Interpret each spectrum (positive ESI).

{"id": 1, "selectedIonMz": 305.1576, "precursorCharge": "1+", "peaks": {"185.081": [28.0, "C9H13O4+ (loss of C5H12O3)"], "180.102": 23.8, "157.013": [52.5, "C6H5O5+ (loss of C8H20O2)"], "147.029": [8.9, "C5H7O5+ (loss of C9H18O2)"], "139.003": 25.1, "129.018": [100.0, "C5H5O4+ (loss of C9H20O3)"], "113.060": 3.3, "111.008": 3.6, "57.070": [6.0, "C4H9+"]}}
Assignment: Tentatively 5-butoxy-3-butoxycarbonyl-3-hydroxy-5-oxopentanoic acid, CCCCOC(=O)CC(O)(CC(=O)O)C(=O)OCCCC or a related isomer (C14H24O7, [M+H]+). Likely class: Carboxylic acids and derivatives. (p = 0.52). RT = 4.3 min.
Possible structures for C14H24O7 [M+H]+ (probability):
  5-butoxy-3-butoxycarbonyl-3-hydroxy-5-oxopentanoic acid, CCCCOC(=O)CC(O)(CC(=O)O)C(=O)OCCCC (36%)
  1,3-Dibutyl citrate, CCCCOC(=O)CC(O)(CC(=O)OCCCC)C(=O)O (22%)
  CCCCOC(=O)CC(O)(CC(=O)OCC)C(=O)OCC (3%)
  something else (39%)

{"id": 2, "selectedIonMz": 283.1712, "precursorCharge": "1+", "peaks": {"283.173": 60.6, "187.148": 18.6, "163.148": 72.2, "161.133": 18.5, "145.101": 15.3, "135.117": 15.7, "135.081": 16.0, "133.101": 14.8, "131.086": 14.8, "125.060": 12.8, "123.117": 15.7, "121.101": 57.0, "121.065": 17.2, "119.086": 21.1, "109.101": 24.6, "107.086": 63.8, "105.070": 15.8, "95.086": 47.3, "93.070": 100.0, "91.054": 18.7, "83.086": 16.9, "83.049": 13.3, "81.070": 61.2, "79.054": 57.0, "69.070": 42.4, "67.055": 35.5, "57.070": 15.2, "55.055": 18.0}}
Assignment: Fragments with one fitting formula: 163.148 C12H19+, 161.133 C12H17+, 145.101 C11H13+, 135.117 C10H15+, 135.081 C9H11O+, 133.101 C10H13+, 131.086 C10H11+, 123.117 C9H15+, 121.101 C9H13+, 121.065 C8H9O+, 119.086 C9H11+, 109.101 C8H13+, 107.086 C8H11+, 105.070 C8H9+, 95.086 C7H11+, 93.070 C7H9+, 91.054 C7H7+, 83.086 C6H11+, 83.049 C5H7O+, 81.070 C6H9+, 79.054 C6H7+, 69.070 C5H9+, 67.055 C5H7+, 57.070 C4H9+, 55.055 C4H7+. Possible markers: 91.054 (benzyl or tropylium). No formula scored well. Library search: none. RT = 4.3 min

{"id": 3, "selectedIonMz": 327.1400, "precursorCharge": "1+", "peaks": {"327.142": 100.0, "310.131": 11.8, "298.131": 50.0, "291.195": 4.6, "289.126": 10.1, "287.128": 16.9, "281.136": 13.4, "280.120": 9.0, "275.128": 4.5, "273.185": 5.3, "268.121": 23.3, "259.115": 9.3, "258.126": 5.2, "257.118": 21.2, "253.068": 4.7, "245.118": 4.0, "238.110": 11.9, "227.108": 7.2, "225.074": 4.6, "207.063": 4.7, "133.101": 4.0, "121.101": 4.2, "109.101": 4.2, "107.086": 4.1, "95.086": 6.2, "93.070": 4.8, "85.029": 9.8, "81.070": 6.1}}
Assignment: Composition C14H24NaO7+; not identified further. Another ion of the same compound would help confirm this. Some main peaks are unassigned, so the spectrum may be mixed. RT = 4.3 min

{"id": 4, "selectedIonMz": 397.2204, "precursorCharge": "1+", "peaks": {"379.212": 19.9, "361.201": 43.3, "333.206": 68.1, "317.211": 21.7, "315.196": 32.6, "281.138": 9.7, "277.143": [27.3, "C16H21O4+ (loss of C3H13NaO3)"], "265.143": 33.9, "263.128": 34.1, "259.133": [10.7, "C16H19O3+ (loss of C3H15NaO4)"], "255.159": [23.3, "C14H23O4+ (loss of C5H11NaO3)"], "249.148": 12.2, "235.133": 35.1, "231.138": 11.1, "219.138": 16.0, "207.065": [8.8, "C11H11O4+ (loss of C8H23NaO3)"], "179.071": [17.7, "C10H11O3+"], "137.060": [8.7, "C8H9O2+"], "125.060": [13.0, "C7H9O2+"], "111.081": [9.0, "C7H11O+"], "99.081": [22.8, "C6H11O+"], "97.065": [71.7, "C6H9O+"], "85.065": [20.5, "C5H9O+"], "83.049": [13.6, "C5H7O+"], "81.070": [100.0, "C6H9+"], "71.086": [17.1, "C5H11+"], "69.070": [18.9, "C5H9+"], "57.070": [20.3, "C4H9+"]}}
Assignment: Tentative composition C19H34NaO7+. Another ion of the same compound would help confirm this. (p = 0.67). RT = 4.3 min

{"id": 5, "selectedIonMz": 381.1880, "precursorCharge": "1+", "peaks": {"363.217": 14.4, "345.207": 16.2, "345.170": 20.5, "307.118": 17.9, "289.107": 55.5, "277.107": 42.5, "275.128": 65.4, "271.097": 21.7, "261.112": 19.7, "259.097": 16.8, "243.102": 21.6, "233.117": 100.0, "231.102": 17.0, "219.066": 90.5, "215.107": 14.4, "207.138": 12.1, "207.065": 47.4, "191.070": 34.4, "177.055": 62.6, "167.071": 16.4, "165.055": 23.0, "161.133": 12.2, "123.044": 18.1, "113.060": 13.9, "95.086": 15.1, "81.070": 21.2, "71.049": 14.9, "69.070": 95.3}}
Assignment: Fragments with one fitting formula: 161.133 C12H17+, 113.060 C6H9O2+, 95.086 C7H11+, 81.070 C6H9+, 71.049 C4H7O+, 69.070 C5H9+. No formula scored well. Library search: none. RT = 4.3 min

{"id": 6, "selectedIonMz": 427.2343, "precursorCharge": "1+", "peaks": {"427.234": [5.2, "precursor"], "303.153": 7.7, "302.149": [98.3, "C16H20N3O3+ (loss of C7H11NO)"], "284.139": [16.1, "C16H18N3O2+ (loss of C7H13NO2)"], "270.124": [5.9, "C15H16N3O2+ (loss of C8H15NO2)"], "231.077": 3.4, "187.087": 3.4, "169.097": [17.1, "C8H13N2O2+"], "163.087": [4.7, "C9H11N2O+"], "135.055": [29.1, "C7H7N2O+"], "126.091": [12.6, "C7H12NO+"], "125.060": [10.2, "C7H9O2+"], "123.068": [14.1, "C7H9NO+•"], "122.060": [100.0, "C7H8NO+"], "95.049": 3.7, "83.086": [11.0, "C6H11+"], "55.055": [5.6, "C4H7+"]}}
Assignment: Ion C23H31N4O4+, likely [M+H]+ of C23H30N4O4; structure open. (p = 0.74). RT = 4.3 min

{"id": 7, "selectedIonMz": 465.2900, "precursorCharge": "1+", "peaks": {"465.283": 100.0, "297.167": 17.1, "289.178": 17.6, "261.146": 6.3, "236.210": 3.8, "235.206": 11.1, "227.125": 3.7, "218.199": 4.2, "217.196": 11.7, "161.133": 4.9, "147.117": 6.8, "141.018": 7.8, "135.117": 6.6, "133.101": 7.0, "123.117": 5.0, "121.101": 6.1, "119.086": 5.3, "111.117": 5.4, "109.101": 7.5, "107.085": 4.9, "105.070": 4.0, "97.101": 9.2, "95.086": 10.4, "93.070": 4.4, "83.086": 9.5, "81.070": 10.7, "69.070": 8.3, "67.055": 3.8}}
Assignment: Tentative composition C22H42NO9+. The selected precursor is its M+1 isotope peak. (p = 0.55). RT = 4.3 min

{"id": 8, "selectedIonMz": 421.2592, "precursorCharge": "1+", "peaks": {"421.258": [100.0, "precursor"], "403.253": 2.4, "403.209": 1.9, "385.239": [1.5, "C24H33O4+ (loss of 2 H2O)"], "385.194": 2.4, "367.229": [1.4, "C24H31O3+ (loss of 3 H2O)"], "261.146": 12.4, "180.103": 1.8, "168.102": 1.9, "159.117": [1.5, "C12H15+"], "149.097": [1.5, "C10H13O+"], "145.102": [1.8, "C11H13+"], "133.102": [2.3, "C10H13+"], "130.066": 4.4, "123.117": [1.4, "C9H15+"], "121.101": [2.6, "C9H13+"], "119.086": [2.0, "C9H11+"], "109.102": [1.8, "C8H13+"], "107.086": [3.4, "C8H11+"], "99.081": [1.9, "C6H11O+"], "97.065": [2.0, "C6H9O+"], "95.086": [3.1, "C7H11+"], "93.070": [2.8, "C7H9+"], "85.065": [1.7, "C5H9O+"], "83.086": [1.4, "C6H11+"], "81.070": [3.9, "C6H9+"], "69.070": [2.2, "C5H9+"], "67.055": [1.6, "C5H7+"]}}
Assignment: Tentative composition C24H37O6+. (p = 0.57). RT = 4.3 min.
Possible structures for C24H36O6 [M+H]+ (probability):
  CCCC(=O)OC1CC2C(C)(C)CCCC2(C)C2CCC3C(=O)OC4OC(O)C12C43 (15%)
  something else (85%)

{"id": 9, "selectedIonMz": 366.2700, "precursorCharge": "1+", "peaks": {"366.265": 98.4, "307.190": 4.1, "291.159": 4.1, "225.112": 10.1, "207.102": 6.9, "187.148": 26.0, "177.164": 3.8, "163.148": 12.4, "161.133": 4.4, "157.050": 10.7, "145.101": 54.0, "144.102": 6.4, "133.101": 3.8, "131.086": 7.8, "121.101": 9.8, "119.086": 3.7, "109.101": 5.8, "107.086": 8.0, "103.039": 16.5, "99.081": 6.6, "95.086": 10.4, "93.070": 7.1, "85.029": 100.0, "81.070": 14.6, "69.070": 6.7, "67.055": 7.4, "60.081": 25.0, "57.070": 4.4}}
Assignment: Fragments with one fitting formula: 163.148 C12H19+, 145.101 C11H13+, 144.102 C7H14NO2+, 131.086 C10H11+, 121.101 C9H13+, 109.101 C8H13+, 107.086 C8H11+, 103.039 C4H7O3+, 99.081 C6H11O+, 95.086 C7H11+, 93.070 C7H9+, 85.029 C4H5O2+, 81.070 C6H9+, 69.070 C5H9+, 67.055 C5H7+, 60.081 C3H10N+. Possible markers: 85.029 (the acylcarnitine marker). No formula scored well. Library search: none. RT = 4.3 min

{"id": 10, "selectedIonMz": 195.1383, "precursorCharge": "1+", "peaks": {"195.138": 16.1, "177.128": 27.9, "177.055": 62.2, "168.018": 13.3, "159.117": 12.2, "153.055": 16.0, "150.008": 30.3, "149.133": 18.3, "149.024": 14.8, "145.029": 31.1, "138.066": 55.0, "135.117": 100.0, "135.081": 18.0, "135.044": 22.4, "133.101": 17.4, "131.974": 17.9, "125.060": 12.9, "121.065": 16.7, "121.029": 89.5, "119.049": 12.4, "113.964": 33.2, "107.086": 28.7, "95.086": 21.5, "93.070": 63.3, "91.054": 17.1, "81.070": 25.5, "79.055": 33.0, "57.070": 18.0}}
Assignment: Neutral losses: H2O to 177.128, 2 H2O to 159.117, CH2O2 to 149.133, C2H4O2 to 135.117. Fragments with one fitting formula: 149.133 C11H17+, 138.066 C6H8N3O+, 135.117 C10H15+, 135.081 C9H11O+, 133.101 C10H13+, 121.065 C8H9O+, 107.086 C8H11+, 95.086 C7H11+, 93.070 C7H9+, 91.054 C7H7+, 81.070 C6H9+, 79.055 C6H7+, 57.070 C4H9+. Possible markers: 91.054 (benzyl or tropylium). No formula scored well. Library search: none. RT = 4.4 min

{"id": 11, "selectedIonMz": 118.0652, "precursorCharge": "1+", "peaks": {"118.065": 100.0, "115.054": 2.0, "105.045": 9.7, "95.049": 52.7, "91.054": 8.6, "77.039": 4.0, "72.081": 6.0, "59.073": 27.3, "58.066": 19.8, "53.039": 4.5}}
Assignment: Composition C8H8N+; not identified further. RT = 4.4 min

{"id": 12, "selectedIonMz": 347.1852, "precursorCharge": "1+", "peaks": {"347.185": [100.0, "precursor"], "329.175": [32.2, "C20H25O4+ (loss of H2O)"], "325.060": 33.0, "319.191": [18.5, "C19H27O4+ (loss of CO)"], "307.049": 53.3, "301.179": [24.9, "C19H25O3+ (loss of CH2O2)"], "291.159": [16.8, "C17H23O4+ (loss of C3H4O)"], "277.143": [19.7, "C16H21O4+ (loss of C4H6O)"], "273.149": [13.9, "C17H21O3+ (loss of C3H6O2)"], "269.033": 45.7, "259.133": [12.8, "C16H19O3+ (loss of C4H8O2)"], "251.023": 21.8, "243.054": 13.0, "235.133": [11.5, "C14H19O3+ (loss of C6H8O2)"], "231.138": [15.2, "C15H19O2+ (loss of C5H8O3)"], "225.044": 32.3, "189.164": [16.5, "C14H21+ (loss of C6H6O5)"], "165.164": [19.3, "C12H21+ (loss of C8H6O5)"], "133.101": [18.0, "C10H13+"], "119.086": [11.4, "C9H11+"], "113.060": [12.8, "C6H9O2+"], "109.101": [19.9, "C8H13+"], "107.086": [14.5, "C8H11+"], "95.086": [21.3, "C7H11+"], "83.086": [11.4, "C6H11+"], "81.070": [25.9, "C6H9+"], "69.070": [18.2, "C5H9+"], "69.034": [30.3, "C4H5O+"]}}
Assignment: Composition C20H27O5+; not identified further. (p = 0.95). RT = 4.4 min.
Possible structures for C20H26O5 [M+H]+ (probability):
  17-hydroxyjolkinolide B, CC1(C)CCCC2(C)C1CCC13OC1C1=C(CO)C(=O)OC14OC4C23 (14%)
  CC1CC12C(=O)OC(=O)C1=C(C(=O)CC3C(C)(C)CCCC13C)C2O (7%)
  something else (79%)

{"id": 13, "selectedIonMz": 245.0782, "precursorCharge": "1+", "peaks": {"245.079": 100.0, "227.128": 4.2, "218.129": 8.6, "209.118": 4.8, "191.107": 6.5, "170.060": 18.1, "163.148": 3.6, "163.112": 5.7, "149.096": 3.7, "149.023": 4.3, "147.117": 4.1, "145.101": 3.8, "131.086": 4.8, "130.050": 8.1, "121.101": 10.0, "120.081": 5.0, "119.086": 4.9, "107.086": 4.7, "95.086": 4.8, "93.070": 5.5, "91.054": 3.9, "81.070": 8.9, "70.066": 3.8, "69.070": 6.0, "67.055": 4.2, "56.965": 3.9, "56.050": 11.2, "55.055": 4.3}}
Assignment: Fragments with one fitting formula: 145.101 C11H13+, 131.086 C10H11+, 130.050 C5H8NO3+, 121.101 C9H13+, 119.086 C9H11+, 107.086 C8H11+, 95.086 C7H11+, 93.070 C7H9+, 91.054 C7H7+, 81.070 C6H9+, 70.066 C4H8N+, 69.070 C5H9+, 67.055 C5H7+, 56.050 C3H6N+, 55.055 C4H7+. Possible markers: 91.054 (benzyl or tropylium), 70.066 (proline immonium). No formula scored well. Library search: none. RT = 4.4 min

{"id": 14, "selectedIonMz": 475.2900, "precursorCharge": "1+", "peaks": {"299.258": [72.7, "C18H35O3+ (loss of C6H8O6)"], "281.247": [51.6, "C18H33O2+ (loss of C6H10O7)"], "263.237": [75.8, "C18H31O+"], "245.227": [69.7, "C18H29+"], "161.133": [32.1, "C12H17+"], "149.133": [27.1, "C11H17+"], "147.117": [35.1, "C11H15+"], "141.128": [26.0, "C9H17O+"], "141.018": [62.3, "C6H5O4+"], "137.133": [27.4, "C10H17+"], "135.117": [28.5, "C10H15+"], "133.101": [43.6, "C10H13+"], "123.117": [44.5, "C9H15+"], "121.101": [36.6, "C9H13+"], "119.086": [30.5, "C9H11+"], "111.117": [48.5, "C8H15+"], "109.101": [80.3, "C8H13+"], "107.086": [30.6, "C8H11+"], "97.101": [100.0, "C7H13+"], "95.086": [93.4, "C7H11+"], "93.070": [28.3, "C7H9+"], "83.086": [94.1, "C6H11+"], "81.070": [99.2, "C6H9+"], "71.086": [55.1, "C5H11+"], "69.070": [90.2, "C5H9+"], "67.055": [39.9, "C5H7+"], "57.070": [61.6, "C4H9+"], "55.055": [26.4, "C4H7+"]}}
Assignment: Tentative composition C24H43O9+. This scan alone may not settle the call. (p = 0.89). RT = 4.4 min

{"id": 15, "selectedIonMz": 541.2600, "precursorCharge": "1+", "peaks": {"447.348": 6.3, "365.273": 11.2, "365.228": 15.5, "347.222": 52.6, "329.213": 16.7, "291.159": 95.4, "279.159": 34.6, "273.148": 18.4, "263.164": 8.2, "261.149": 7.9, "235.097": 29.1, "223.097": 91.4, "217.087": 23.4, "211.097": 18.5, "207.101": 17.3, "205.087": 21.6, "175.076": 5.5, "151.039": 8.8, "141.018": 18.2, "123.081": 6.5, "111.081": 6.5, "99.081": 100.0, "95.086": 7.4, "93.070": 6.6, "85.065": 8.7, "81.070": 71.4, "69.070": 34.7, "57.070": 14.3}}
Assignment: Neutral losses: C6H8O6 to 365.228. Fragments with one fitting formula: 111.081 C7H11O+, 99.081 C6H11O+, 95.086 C7H11+, 93.070 C7H9+, 85.065 C5H9O+, 81.070 C6H9+, 69.070 C5H9+, 57.070 C4H9+. Formula candidates: C34H37O6+ 0.43. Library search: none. RT = 4.4 min

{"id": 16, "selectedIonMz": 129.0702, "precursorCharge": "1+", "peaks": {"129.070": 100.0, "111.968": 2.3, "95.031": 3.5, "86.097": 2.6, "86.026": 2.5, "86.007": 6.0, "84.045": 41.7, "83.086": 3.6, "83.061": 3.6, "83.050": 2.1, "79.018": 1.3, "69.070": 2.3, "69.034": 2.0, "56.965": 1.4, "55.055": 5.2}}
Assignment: Tentative composition C10H9+. RT = 4.4 min

{"id": 17, "selectedIonMz": 615.3156, "precursorCharge": "1+", "peaks": {"615.316": [13.0, "precursor"], "367.300": 3.7, "325.152": 35.2, "314.155": 7.2, "313.152": 100.0, "281.162": 3.4, "203.087": 3.2, "202.084": [71.6, "C10H13NNaO2+"], "190.084": [4.5, "C9H13NNaO2+"], "188.069": 3.2, "146.058": [9.0, "C7H9NNaO+"], "117.091": 3.2, "59.050": [8.7, "C3H7O+"]}}
Assignment: Likely Urobilinogen, CCC1=C(C)C(Cc2[nH]c(Cc3[nH]c(CC4NC(=O)C(C)=C4CC)c(C)c3CCC(=O)O)c(CCC(=O)O)c2C)NC1=O (C33H44N4O6, [M+Na]+). Likely class: Tetrapyrroles and derivatives. (p = 0.73). RT = 4.4 min.
Possible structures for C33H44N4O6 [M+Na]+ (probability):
  Urobilinogen, CCC1=C(C)C(Cc2[nH]c(Cc3[nH]c(CC4NC(=O)C(C)=C4CC)c(C)c3CCC(=O)O)c(CCC(=O)O)c2C)NC1=O (73%)
  CCC1=C(C)C(Cc2[nH]c(Cc3[nH]c(CC4NC(=O)C(CC)=C4C)c(C)c3CCC(=O)O)c(CCC(=O)O)c2C)NC1=O (8%)
  something else (19%)

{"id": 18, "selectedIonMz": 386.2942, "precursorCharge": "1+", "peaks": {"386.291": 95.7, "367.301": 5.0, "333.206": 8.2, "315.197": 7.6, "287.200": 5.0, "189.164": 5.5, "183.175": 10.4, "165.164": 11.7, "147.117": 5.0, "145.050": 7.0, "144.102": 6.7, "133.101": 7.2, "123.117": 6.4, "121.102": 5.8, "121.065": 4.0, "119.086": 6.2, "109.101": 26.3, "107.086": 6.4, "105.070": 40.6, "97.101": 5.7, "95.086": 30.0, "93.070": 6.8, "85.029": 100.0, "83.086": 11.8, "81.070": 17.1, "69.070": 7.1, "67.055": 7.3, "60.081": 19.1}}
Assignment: Fragments with one fitting formula: 165.164 C12H21+, 144.102 C7H14NO2+, 133.101 C10H13+, 123.117 C9H15+, 121.102 C9H13+, 119.086 C9H11+, 109.101 C8H13+, 107.086 C8H11+, 105.070 C8H9+, 97.101 C7H13+, 95.086 C7H11+, 93.070 C7H9+, 85.029 C4H5O2+, 83.086 C6H11+, 81.070 C6H9+, 69.070 C5H9+, 67.055 C5H7+, 60.081 C3H10N+. Possible markers: 85.029 (the acylcarnitine marker). No formula scored well. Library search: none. RT = 4.4 min

{"id": 19, "selectedIonMz": 441.2841, "precursorCharge": "1+", "peaks": {"405.266": [44.1, "C24H37O5+ (loss of 2 H2O)"], "387.253": [74.1, "C24H35O4+ (loss of 3 H2O)"], "369.243": [61.0, "C24H33O3+ (loss of H8O4)"], "265.180": [67.7, "C16H25O3+ (loss of C8H16O4)"], "219.138": [41.3, "C14H19O2+"], "201.127": [37.9, "C14H17O+"], "173.133": [34.5, "C13H17+"], "161.133": [36.7, "C12H17+"], "159.118": [46.1, "C12H15+"], "149.096": [55.3, "C10H13O+"], "145.102": [37.1, "C11H13+"], "135.117": [33.6, "C10H15+"], "133.101": [58.9, "C10H13+"], "131.086": [35.0, "C10H11+"], "121.101": [48.1, "C9H13+"], "119.086": [55.5, "C9H11+"], "111.044": [39.9, "C6H7O2+"], "109.101": [47.9, "C8H13+"], "107.086": [72.8, "C8H11+"], "105.070": [51.3, "C8H9+"], "99.081": [39.1, "C6H11O+"], "95.086": [80.4, "C7H11+"], "93.070": [55.0, "C7H9+"], "85.065": [50.0, "C5H9O+"], "81.070": [100.0, "C6H9+"], "69.070": [37.8, "C5H9+"], "67.055": [48.9, "C5H7+"], "55.055": [33.2, "C4H7+"]}}
Assignment: Composition C24H41O7+; not identified further. This scan alone may not settle the call. (p = 0.93). RT = 4.4 min

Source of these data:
Source: Homo sapiens
Instrument: Q Exactive
Study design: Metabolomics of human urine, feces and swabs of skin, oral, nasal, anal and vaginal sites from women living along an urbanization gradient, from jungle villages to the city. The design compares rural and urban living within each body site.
Material: urine
Clinical group: healthy
Extract: methanol
Method: C18 positive ESI, Q Exactive
Title: Amerindians UrbanizationGradient
